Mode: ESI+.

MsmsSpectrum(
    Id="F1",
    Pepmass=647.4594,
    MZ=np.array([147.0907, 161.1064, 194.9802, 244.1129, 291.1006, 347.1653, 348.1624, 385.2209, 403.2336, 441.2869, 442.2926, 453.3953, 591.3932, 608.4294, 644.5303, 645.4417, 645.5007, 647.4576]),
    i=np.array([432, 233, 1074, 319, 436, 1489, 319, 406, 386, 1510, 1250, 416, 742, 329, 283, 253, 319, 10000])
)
Composition C42H64O3P+; not identified further. This scan alone may not settle the call. Retention 469 s.

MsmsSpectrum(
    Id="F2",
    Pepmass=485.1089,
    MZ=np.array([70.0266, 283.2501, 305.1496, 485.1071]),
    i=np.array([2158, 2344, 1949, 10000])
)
Reads as siloxane background ion. This scan alone may not settle the call. Confidence 0.93. Retention 348 s.

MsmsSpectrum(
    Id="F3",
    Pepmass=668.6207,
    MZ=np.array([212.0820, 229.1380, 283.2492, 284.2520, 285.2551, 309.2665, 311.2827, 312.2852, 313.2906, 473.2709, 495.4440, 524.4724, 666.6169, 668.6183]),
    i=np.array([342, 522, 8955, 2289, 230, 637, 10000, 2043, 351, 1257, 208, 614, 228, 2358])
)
Ion formula probably C41H82NO5+. This scan alone may not settle the call. Retention 391 s.

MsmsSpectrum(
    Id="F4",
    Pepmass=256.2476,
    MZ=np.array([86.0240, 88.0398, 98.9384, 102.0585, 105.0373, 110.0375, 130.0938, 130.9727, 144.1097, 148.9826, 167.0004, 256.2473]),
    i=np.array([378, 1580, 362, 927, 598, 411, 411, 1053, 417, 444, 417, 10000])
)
Unknown. Retention 351 s.

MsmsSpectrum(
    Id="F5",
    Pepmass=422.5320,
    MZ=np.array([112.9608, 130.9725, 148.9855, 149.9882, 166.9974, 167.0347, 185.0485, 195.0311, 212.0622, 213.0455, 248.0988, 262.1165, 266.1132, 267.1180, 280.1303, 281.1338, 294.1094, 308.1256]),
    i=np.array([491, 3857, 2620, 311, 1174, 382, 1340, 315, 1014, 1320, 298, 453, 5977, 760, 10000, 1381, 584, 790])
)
Reads as inorganic or metal-containing ion. This scan alone may not settle the call. Confidence 0.78. Retention 281 s.

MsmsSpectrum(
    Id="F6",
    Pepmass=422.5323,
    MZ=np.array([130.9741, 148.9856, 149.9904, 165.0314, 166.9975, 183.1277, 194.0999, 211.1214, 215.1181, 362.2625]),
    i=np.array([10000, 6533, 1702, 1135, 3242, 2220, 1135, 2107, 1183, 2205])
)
Reads as inorganic or metal-containing ion. Confidence 0.80. Retention 323 s.

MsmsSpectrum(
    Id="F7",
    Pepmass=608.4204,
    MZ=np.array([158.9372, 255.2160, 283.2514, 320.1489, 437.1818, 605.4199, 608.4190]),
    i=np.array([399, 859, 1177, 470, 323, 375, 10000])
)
Ion formula probably C31H64NO6P2+. This scan alone may not settle the call. Retention 474 s.

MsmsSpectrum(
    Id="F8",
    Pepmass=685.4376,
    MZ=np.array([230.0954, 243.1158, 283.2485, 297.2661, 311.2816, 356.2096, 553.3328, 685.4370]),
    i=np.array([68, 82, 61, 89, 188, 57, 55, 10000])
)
Ion formula probably C37H67O7P2+. This scan alone may not settle the call. Retention 439 s.

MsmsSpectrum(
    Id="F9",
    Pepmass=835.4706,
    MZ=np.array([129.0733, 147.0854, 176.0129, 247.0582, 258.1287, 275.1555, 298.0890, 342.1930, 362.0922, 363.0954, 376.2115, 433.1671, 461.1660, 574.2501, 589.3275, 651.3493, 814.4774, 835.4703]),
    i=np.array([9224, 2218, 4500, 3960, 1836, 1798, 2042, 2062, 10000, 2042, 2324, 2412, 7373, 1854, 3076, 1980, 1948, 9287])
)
No annotation. Retention 304 s.

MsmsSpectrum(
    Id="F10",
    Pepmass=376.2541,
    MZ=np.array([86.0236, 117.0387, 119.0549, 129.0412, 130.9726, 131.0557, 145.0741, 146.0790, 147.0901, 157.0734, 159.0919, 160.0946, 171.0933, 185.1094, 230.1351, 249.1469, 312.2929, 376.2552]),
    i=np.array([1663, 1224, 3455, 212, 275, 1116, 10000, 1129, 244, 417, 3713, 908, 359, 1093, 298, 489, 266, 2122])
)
By mass alone: 159.0919 C10H11N2+, 86.0236 C3H4NO2+. Retention 340 s.

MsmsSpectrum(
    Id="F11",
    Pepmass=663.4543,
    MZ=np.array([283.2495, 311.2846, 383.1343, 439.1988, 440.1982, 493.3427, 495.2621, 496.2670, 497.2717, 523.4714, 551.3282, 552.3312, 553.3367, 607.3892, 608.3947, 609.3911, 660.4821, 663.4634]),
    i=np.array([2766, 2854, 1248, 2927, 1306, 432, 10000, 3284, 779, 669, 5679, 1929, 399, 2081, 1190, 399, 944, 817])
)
Composition C42H64O4P+; not identified further. This scan alone may not settle the call. Retention 427 s.

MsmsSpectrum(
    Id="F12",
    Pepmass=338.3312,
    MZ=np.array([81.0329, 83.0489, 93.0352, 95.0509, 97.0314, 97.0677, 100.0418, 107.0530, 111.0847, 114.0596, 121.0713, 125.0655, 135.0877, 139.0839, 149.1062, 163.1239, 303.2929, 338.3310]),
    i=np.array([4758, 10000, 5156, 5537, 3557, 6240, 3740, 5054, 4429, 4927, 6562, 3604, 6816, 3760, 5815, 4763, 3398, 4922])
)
Mass differences fit H2O + NH3 to 303.2929. By mass alone: 83.0489 C5H7O+. Retention 406 s.

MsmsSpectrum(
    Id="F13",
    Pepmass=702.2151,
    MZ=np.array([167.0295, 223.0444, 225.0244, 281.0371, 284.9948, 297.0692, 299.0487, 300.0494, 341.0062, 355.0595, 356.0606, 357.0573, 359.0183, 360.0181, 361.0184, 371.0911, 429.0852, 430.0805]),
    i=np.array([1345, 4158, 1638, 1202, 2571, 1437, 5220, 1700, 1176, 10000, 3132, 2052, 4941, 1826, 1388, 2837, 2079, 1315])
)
Formula candidates: C32H36N3O15+, score 0.11. Retention 417 s.

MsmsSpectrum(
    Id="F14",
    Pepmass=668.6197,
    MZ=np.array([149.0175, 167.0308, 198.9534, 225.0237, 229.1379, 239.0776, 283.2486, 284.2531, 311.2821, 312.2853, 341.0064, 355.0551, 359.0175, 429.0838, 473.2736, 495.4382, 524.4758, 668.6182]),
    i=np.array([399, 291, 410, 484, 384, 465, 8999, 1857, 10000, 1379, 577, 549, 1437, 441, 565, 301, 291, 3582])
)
Ion formula probably C41H82NO5+. This spectrum alone may not be enough to confirm it. Retention 417 s.

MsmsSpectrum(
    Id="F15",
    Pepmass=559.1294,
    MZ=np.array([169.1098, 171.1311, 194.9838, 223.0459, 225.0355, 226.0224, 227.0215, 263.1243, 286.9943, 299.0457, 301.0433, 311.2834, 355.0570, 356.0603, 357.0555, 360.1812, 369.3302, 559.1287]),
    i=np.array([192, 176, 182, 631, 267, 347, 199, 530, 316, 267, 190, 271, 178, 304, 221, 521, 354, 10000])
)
Ion formula probably C26H25ClN6NaO3S+. This scan alone may not settle the call. Confidence 0.69. Retention 372 s.
Fragment ions: 226.0224 = C9H5N3NaO3+; 286.9943 = C10H5ClN4NaO3+; 360.1812 = C21H22N5O+ (loss of C5H3ClNNaO2S); 559.1287 = C26H25ClN6NaO3S+ precursor
Possible structures for C26H25ClN6O3S [M+Na]+ (probability): N#CCCN(C1CCCC1)S(=O)(=O)c1ccc(Nc2ncc3c(n2)-c2ccc(Cl)cc2NC(=O)C3)cc1 (0.08); [C-]#[N+]CCN(C1CCCC1)S(=O)(=O)c1ccc(Nc2ncc3c(n2)-c2ccc(Cl)cc2NC(=O)C3)cc1 (0.03); none of these (0.89)

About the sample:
Organism or sample type: Staphylococcus sp.
Mass spectrometer: impact HD
Study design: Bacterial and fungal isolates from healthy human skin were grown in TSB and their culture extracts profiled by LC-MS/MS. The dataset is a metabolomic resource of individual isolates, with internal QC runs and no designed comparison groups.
Extract: SPE HLB, 100% MeOH elution
Setting: human skin isolate
Medium: TSB
Material: culture extract of skin isolate
Data set: Human Skin Microbiome Isolates
Repository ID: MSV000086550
